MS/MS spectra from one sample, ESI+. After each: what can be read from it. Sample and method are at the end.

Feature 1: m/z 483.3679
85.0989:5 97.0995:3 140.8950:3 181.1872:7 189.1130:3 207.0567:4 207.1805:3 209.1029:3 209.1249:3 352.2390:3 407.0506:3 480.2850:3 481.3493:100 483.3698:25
Ion formula probably C28H51O6+. A better scan would help confirm this. RT = 7.6 min

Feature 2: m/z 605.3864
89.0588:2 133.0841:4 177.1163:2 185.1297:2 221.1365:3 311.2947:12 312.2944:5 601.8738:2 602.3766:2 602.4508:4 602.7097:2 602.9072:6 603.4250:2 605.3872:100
By mass alone: 89.0588 C4H9O2+. RT = 7.7 min

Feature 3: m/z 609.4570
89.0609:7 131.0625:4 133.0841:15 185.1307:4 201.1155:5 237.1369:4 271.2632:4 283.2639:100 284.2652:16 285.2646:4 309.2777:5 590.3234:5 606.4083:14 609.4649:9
Ion formula probably C32H65O10+. A better scan would help confirm this. Confidence 0.81. RT = 7.4 min.
Ranked candidates for C32H64O10 [M+H]+: CCCCCCCCCCCCCCCC(=O)OCCOCCOCCOCCOCCOCCOCCOCCO, p=15%; something else, p=85%
Peaks: 271.2632 C17H35O2+; 283.2639 C18H35O2+; 309.2777 C20H37O2+

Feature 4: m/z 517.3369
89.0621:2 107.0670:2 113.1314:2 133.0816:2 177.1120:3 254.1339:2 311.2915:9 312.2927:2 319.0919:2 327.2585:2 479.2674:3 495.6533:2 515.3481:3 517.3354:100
Ion formula probably C27H49O9+. A better scan would help confirm this. RT = 7.8 min

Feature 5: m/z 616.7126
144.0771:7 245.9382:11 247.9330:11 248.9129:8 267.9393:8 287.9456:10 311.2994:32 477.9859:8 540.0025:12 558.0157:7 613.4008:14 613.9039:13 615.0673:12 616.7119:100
Likely inorganic or metal-containing ion. Confidence 0.65. RT = 7.5 min

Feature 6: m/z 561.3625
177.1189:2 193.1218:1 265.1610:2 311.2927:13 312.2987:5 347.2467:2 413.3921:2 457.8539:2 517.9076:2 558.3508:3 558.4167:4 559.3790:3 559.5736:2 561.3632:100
Unassigned. RT = 7.7 min

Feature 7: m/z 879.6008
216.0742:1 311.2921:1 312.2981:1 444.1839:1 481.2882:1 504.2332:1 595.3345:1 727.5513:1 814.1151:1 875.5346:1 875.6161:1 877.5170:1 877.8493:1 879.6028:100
Ion formula probably C44H88NaO15+. This ion alone may not settle the call. RT = 7.8 min

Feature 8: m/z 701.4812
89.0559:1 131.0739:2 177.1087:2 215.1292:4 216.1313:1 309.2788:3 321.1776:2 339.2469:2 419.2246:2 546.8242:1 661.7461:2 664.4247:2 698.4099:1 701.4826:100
Ion formula probably C36H70NaO11+. A better scan would help confirm this. RT = 7.4 min

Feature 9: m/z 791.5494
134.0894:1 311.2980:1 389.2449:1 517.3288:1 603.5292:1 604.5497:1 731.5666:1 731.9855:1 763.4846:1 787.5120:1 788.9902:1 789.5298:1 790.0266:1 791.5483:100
The ion is C40H80NaO13+. This ion alone may not settle the call. RT = 7.8 min

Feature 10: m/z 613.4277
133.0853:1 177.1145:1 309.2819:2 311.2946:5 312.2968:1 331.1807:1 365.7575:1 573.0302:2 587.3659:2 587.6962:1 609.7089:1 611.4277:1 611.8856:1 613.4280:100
The ion is C32H62NaO9+. A better scan would help confirm this. RT = 7.5 min

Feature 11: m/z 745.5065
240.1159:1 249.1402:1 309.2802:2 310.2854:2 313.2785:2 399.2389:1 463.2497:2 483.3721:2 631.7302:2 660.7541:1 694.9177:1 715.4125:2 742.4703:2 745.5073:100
The ion is C38H74NaO12+. A better scan would help confirm this. RT = 7.4 min

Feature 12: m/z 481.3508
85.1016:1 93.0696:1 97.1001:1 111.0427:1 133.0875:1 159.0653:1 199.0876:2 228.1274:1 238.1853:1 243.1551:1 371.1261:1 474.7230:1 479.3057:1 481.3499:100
Ion formula probably C26H50NaO6+. This ion alone may not settle the call. RT = 7.6 min

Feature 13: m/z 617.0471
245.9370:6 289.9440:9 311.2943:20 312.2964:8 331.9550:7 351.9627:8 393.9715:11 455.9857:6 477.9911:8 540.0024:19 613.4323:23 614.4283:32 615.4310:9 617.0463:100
Likely inorganic or metal-containing ion. A better scan would help confirm this. Confidence 0.78. RT = 7.5 min

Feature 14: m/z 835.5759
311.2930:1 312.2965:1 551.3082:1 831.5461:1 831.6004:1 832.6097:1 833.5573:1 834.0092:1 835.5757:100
Ion formula probably C42H84NaO14+. This ion alone may not settle the call. RT = 7.8 min

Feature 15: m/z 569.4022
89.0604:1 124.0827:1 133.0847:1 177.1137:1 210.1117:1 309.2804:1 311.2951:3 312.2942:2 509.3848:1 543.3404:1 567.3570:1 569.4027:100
Ion formula probably C30H58NaO8+. A better scan would help confirm this. RT = 7.5 min
